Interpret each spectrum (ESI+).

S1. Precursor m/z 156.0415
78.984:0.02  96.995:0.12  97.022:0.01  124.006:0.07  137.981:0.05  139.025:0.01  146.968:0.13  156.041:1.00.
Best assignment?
Tentative composition C3H11NO4P+. This scan alone may not settle the call. Elutes at 24.1 min.

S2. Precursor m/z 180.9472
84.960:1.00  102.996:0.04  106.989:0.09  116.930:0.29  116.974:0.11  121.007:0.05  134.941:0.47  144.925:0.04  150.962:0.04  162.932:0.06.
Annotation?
Reads as inorganic or metal-containing ion. Confidence 0.80. Elutes at 24.2 min.

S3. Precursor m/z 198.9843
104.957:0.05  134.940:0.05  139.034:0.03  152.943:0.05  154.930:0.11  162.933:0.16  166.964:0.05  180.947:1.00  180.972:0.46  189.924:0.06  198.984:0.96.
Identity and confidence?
Reads as inorganic or metal-containing ion. Confidence 0.80. Elutes at 24.2 min.

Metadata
Acquired on: 6545 Q-TOF LC/MS
Run type: blank
Title: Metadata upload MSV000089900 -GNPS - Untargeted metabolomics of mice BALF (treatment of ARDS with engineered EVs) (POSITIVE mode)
